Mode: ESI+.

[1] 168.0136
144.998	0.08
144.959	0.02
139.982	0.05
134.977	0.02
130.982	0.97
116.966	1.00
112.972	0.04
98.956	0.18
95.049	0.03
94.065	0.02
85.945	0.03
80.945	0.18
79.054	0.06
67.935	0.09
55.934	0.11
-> Reads as inorganic or metal-containing ion. (p = 0.80). Retention time: 2.3 min.

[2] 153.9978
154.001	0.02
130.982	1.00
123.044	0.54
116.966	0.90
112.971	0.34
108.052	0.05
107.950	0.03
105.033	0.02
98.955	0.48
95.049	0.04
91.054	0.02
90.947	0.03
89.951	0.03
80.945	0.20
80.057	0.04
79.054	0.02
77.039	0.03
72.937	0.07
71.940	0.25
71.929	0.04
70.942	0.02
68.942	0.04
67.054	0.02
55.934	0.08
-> Reads as inorganic or metal-containing ion. A better scan would help confirm this. (p = 0.78). Retention time: 2.4 min.

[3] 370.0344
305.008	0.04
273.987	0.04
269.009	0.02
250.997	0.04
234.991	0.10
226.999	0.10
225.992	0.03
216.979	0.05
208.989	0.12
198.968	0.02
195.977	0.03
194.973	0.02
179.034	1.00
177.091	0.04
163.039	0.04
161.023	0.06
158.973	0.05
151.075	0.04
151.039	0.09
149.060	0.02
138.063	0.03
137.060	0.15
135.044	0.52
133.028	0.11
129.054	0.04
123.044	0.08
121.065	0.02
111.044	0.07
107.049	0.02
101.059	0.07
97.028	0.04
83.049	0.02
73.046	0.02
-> Likely iron adduct ion: FeC14H18O8+. A better scan would help confirm this. (p = 0.72). Retention time: 2.4 min.

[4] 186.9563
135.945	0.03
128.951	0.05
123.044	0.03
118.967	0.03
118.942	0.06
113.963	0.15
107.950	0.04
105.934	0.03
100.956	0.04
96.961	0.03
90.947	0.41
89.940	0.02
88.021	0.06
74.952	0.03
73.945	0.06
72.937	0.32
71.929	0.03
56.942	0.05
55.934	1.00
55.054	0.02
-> Reads as inorganic or metal-containing ion. (p = 0.80). Retention time: 2.4 min.

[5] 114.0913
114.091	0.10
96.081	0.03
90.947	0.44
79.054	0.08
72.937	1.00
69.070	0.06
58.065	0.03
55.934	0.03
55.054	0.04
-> Tentative composition C6H12NO+. Much of the strong signal is not assigned to this ion. Retention time: 2.3 min.

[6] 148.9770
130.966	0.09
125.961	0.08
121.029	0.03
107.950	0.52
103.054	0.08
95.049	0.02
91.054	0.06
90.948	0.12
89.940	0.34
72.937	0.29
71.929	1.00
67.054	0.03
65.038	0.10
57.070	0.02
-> Reads as inorganic or metal-containing ion. (p = 0.80). Retention time: 2.5 min.

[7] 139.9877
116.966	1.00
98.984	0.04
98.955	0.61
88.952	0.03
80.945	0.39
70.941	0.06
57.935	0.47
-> Reads as inorganic or metal-containing ion. (p = 0.80). Retention time: 2.3 min.

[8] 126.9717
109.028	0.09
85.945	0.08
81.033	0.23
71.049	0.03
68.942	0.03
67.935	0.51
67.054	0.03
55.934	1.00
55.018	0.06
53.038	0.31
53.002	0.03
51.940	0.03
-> Likely iron adduct ion: FeC3H5NO+. (p = 0.97). Retention time: 2.4 min.

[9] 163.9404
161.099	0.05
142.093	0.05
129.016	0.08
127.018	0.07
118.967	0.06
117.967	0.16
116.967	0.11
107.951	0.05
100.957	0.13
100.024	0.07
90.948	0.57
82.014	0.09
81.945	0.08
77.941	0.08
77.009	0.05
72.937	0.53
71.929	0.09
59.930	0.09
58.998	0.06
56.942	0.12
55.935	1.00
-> Reads as inorganic or metal-containing ion. (p = 0.80). Retention time: 2.5 min.

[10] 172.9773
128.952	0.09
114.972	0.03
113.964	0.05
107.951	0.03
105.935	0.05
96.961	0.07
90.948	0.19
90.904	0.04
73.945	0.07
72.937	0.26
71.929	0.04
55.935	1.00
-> Reads as inorganic or metal-containing ion. (p = 0.80). Retention time: 2.5 min.

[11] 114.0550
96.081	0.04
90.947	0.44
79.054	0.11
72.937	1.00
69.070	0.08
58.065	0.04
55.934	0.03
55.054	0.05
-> Tentative composition C5H8NO2+. Much of the strong signal is not assigned to this ion. Retention time: 2.5 min.

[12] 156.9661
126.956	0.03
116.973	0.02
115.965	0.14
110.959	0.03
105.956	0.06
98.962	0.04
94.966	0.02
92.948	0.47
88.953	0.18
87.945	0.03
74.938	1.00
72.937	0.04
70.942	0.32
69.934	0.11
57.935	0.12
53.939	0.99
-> Reads as inorganic or metal-containing ion. (p = 0.80). Retention time: 2.3 min.

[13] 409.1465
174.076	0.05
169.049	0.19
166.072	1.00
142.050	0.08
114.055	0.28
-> By mass alone: 169.049 C8H9O4+, 142.050 C6H8NO3+, 114.055 C5H8NO2+. Retention time: 2.5 min.

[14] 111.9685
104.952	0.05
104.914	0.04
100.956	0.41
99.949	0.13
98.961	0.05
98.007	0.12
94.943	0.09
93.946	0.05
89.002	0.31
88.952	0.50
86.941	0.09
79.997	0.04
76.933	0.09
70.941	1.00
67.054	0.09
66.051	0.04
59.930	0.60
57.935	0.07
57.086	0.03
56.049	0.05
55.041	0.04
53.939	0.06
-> Reads as inorganic or metal-containing ion. (p = 0.80). Retention time: 2.5 min.

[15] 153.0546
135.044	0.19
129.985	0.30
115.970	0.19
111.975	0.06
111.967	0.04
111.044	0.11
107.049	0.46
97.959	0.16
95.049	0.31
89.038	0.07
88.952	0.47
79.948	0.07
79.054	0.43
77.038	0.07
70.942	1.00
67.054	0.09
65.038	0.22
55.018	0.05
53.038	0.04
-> C8H9O3+; most likely C8H8O3 as [M+H]+. No structure assigned. Much of the strong signal is not assigned to this ion. Retention time: 2.4 min.

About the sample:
Organism or sample type: Piper
Acquired on: Orbitrap ID-X
Preparation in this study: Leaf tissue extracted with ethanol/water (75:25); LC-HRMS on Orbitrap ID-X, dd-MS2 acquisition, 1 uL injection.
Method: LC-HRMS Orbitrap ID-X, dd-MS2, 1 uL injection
Extract: ethanol/water 75:25
Material: leaf
Data set: Piper Plants LC-HRMS Screening
